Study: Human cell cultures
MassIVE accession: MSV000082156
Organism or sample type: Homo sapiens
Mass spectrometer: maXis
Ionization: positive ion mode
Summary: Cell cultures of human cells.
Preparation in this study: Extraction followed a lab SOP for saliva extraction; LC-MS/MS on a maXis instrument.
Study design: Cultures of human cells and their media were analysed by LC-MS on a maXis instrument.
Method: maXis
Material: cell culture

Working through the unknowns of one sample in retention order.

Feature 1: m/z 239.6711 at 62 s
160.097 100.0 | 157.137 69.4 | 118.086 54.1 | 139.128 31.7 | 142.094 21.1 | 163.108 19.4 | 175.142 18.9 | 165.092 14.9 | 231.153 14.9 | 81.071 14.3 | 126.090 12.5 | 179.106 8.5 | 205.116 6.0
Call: No confident match or formula.

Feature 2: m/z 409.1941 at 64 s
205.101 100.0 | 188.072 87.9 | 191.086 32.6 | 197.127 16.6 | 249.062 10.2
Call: Possibly a dimer of the ion at 205.101. Tentative formulas, best first: C19H29N4O4S+, score 0.09.

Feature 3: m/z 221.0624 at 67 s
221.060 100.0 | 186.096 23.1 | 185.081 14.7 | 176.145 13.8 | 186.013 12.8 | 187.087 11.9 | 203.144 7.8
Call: The ion is C10H10ClN4+. A better scan would help confirm this.

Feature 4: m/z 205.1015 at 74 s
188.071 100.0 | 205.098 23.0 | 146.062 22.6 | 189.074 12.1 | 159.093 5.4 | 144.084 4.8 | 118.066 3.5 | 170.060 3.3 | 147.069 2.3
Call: Likely Tryptophan, NC(Cc1c[nH]c2ccccc12)C(=O)O (C11H12N2O2, [M+H]+). Class: Indoles and derivatives. (p = 0.78).
Structure candidates for C11H12N2O2 [M+H]+, most likely first: Tryptophan, NC(Cc1c[nH]c2ccccc12)C(=O)O 0.78; not listed 0.22
Peaks: 205.098 C11H13N2O2+ precursor; 188.071 C11H10NO2+; 159.093 C10H11N2+ tryptophan immonium; 146.062 C9H8NO+

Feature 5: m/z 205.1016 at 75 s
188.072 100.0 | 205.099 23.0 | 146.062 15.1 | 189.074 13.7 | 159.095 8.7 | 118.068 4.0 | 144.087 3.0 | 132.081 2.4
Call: Likely Tryptophan, NC(Cc1c[nH]c2ccccc12)C(=O)O (C11H12N2O2, [M+H]+). Class: Indoles and derivatives. (p = 0.78).
Structure candidates for C11H12N2O2 [M+H]+, most likely first: Tryptophan, NC(Cc1c[nH]c2ccccc12)C(=O)O 0.78; not listed 0.22
Peaks: 205.099 C11H13N2O2+ precursor; 188.072 C11H10NO2+; 146.062 C9H8NO+

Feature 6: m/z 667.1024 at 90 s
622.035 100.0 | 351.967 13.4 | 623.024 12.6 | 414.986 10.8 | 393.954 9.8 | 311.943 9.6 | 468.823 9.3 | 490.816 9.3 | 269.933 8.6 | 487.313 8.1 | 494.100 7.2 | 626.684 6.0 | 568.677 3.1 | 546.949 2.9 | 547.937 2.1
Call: No annotation.

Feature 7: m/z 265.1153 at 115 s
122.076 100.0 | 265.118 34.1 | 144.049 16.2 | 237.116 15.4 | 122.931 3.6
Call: Tentative composition C12H17N4OS+. (p = 0.81).
Peaks: 237.116 C11H17N4S+; 144.049 C6H10NOS+; 122.076 C3H12N3S+

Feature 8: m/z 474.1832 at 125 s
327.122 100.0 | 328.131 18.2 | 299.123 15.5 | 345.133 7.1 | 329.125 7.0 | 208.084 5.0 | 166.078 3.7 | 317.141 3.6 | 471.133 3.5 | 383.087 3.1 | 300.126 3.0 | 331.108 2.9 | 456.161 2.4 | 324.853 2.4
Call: Tentatively Folinic acid, Nc1nc(=O)c2c([nH]1)NCC(CNc1ccc(C(=O)NC(CCC(=O)O)C(=O)O)cc1)N2C=O (C20H23N7O7, [M+H]+). Class: Carboxylic acids and derivatives. (p = 0.55).
Structure candidates for C20H23N7O7 [M+H]+, most likely first: Folinic acid, Nc1nc(=O)c2c([nH]1)NCC(CNc1ccc(C(=O)NC(CCC(=O)O)C(=O)O)cc1)N2C=O 0.55; CN1C(=O)c2nc(N)nc(=O)n2CC1CNc1ccc(C(=O)NC(CCC(=O)O)C(=O)O)cc1 0.13; Nc1nc(O)c2c(n1)NC(CNc1ccc(C(=O)NC(CCC(=O)O)C(=O)O)cc1)CN2C=O 0.07; Nc1nc2c(c(=O)n1C=O)NC(CNc1ccc(C(=O)NC(CCC(=O)O)C(=O)O)cc1)CN2 0.04; 10-Formyltetrahydrofolate, Nc1nc2c(c(=O)[nH]1)NC(CN(C=O)c1ccc(C(=O)NC(CCC(=O)O)C(=O)O)cc1)CN2 0.04; not listed 0.17
Peaks: 345.133 C15H17N6O4+; 299.123 C13H19N2O6+

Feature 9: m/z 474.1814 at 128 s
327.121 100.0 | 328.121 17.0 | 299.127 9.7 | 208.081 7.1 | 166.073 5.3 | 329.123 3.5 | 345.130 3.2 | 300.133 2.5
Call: Tentatively Folinic acid, Nc1nc(=O)c2c([nH]1)NCC(CNc1ccc(C(=O)NC(CCC(=O)O)C(=O)O)cc1)N2C=O (C20H23N7O7, [M+H]+). Class: Carboxylic acids and derivatives. (p = 0.55).
Structure candidates for C20H23N7O7 [M+H]+, most likely first: Folinic acid, Nc1nc(=O)c2c([nH]1)NCC(CNc1ccc(C(=O)NC(CCC(=O)O)C(=O)O)cc1)N2C=O 0.55; CN1C(=O)c2nc(N)nc(=O)n2CC1CNc1ccc(C(=O)NC(CCC(=O)O)C(=O)O)cc1 0.13; Nc1nc(O)c2c(n1)NC(CNc1ccc(C(=O)NC(CCC(=O)O)C(=O)O)cc1)CN2C=O 0.07; Nc1nc2c(c(=O)n1C=O)NC(CNc1ccc(C(=O)NC(CCC(=O)O)C(=O)O)cc1)CN2 0.04; 10-Formyltetrahydrofolate, Nc1nc2c(c(=O)[nH]1)NC(CN(C=O)c1ccc(C(=O)NC(CCC(=O)O)C(=O)O)cc1)CN2 0.04; not listed 0.17

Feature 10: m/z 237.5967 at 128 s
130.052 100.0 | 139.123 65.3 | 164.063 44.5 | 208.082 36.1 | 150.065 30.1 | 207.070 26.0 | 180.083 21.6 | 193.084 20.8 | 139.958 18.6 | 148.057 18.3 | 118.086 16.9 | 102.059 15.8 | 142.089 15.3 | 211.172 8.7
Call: Unassigned.

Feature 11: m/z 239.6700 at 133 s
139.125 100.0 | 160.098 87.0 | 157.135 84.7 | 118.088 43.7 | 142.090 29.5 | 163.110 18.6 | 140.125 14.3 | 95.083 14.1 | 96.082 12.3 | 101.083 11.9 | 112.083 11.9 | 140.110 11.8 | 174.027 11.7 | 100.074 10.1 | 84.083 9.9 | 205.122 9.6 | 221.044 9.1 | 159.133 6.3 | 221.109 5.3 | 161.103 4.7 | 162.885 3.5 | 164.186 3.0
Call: No annotation.

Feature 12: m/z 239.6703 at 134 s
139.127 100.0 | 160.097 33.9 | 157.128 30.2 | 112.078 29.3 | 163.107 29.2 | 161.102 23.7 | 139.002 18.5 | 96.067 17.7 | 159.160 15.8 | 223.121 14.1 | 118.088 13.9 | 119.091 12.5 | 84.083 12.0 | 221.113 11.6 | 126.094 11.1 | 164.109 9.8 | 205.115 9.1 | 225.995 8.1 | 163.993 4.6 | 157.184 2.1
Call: No annotation.

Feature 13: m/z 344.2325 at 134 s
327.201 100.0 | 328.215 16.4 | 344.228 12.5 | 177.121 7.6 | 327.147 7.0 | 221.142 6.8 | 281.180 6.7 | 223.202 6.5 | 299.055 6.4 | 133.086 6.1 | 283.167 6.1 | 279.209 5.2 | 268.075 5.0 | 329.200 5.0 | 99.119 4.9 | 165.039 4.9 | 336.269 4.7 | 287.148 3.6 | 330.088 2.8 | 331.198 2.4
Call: Best structure, with high confidence: heptaethylene glycol, OCCOCCOCCOCCOCCOCCOCCO (C14H30O8, [M+NH4]+). Class: Organooxygen compounds. A better scan would help confirm this. (p = 0.91).
Structure candidates for C14H30O8 [M+NH4]+, most likely first: heptaethylene glycol, OCCOCCOCCOCCOCCOCCOCCO 0.91; not listed 0.09
Peaks: 344.228 C14H34NO8+ precursor; 327.201 C14H31O8+; 165.039 C5H9O6+; 133.086 C6H13O3+ (*CCOCCOCCO); 99.119 C7H15+

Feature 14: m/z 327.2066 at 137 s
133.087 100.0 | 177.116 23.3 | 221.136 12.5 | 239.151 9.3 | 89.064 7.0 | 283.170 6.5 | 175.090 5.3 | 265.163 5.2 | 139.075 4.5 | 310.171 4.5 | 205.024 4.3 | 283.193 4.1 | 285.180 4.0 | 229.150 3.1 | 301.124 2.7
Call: Tentatively heptaethylene glycol, OCCOCCOCCOCCOCCOCCOCCO (C14H30O8, [M+H]+). Class: Organooxygen compounds. A better scan would help confirm this. (p = 0.54).
Structure candidates for C14H30O8 [M+H]+, most likely first: heptaethylene glycol, OCCOCCOCCOCCOCCOCCOCCO 0.54; not listed 0.46
Peaks: 265.163 C12H25O6+; 239.151 C10H23O6+; 139.075 C8H11O2+; 133.087 C6H13O3+

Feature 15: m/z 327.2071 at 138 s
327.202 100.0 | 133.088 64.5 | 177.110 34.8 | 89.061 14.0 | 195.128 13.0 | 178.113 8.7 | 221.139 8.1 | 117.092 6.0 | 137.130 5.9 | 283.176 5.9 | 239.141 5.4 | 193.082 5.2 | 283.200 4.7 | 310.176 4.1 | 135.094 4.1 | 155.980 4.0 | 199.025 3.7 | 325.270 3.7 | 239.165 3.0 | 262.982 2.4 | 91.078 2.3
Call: Tentatively heptaethylene glycol, OCCOCCOCCOCCOCCOCCOCCO (C14H30O8, [M+H]+). A better scan would help confirm this. (p = 0.51).
Structure candidates for C14H30O8 [M+H]+, most likely first: heptaethylene glycol, OCCOCCOCCOCCOCCOCCOCCO 0.51; not listed 0.49
Peaks: 327.202 C14H31O8+ precursor; 283.176 C12H27O7+; 221.139 C10H21O5+; 133.088 C6H13O3+; 117.092 C6H13O2+; 89.061 C4H9O2+

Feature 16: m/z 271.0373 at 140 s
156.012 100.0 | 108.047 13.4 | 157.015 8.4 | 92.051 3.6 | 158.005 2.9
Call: Likely sulfamethizole, Cc1nnc(NS(=O)(=O)c2ccc(N)cc2)s1 (C9H10N4O2S2, [M+H]+). (p = 0.72).
Structure candidates for C9H10N4O2S2 [M+H]+, most likely first: sulfamethizole, Cc1nnc(NS(=O)(=O)c2ccc(N)cc2)s1 0.72; not listed 0.28
Peaks: 156.012 C6H6NO2S+ (*S(=O)(=O)c1ccc(N)cc1)

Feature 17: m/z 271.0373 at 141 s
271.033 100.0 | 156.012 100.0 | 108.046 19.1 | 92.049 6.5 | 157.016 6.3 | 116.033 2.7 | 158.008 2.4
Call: Likely sulfamethizole, Cc1nnc(NS(=O)(=O)c2ccc(N)cc2)s1 (C9H10N4O2S2, [M+H]+). (p = 0.72).
Structure candidates for C9H10N4O2S2 [M+H]+, most likely first: sulfamethizole, Cc1nnc(NS(=O)(=O)c2ccc(N)cc2)s1 0.72; not listed 0.28
Peaks: 271.033 C9H11N4O2S2+ precursor; 156.012 C6H6NO2S+ (*S(=O)(=O)c1ccc(N)cc1); 108.046 C6H6NO+; 92.049 C6H6N+ (*c1ccc(N)cc1)

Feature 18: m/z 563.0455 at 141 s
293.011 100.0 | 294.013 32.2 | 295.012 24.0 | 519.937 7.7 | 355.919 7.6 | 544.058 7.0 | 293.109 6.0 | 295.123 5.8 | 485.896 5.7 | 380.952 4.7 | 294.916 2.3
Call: Tentative formulas, best first: C18H21NaO17P+, score 0.08.

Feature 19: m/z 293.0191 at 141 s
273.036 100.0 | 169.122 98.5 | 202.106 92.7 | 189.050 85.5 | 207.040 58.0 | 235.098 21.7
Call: Tentative composition C9H10N4NaO2S2+. This ion alone may not settle the call.
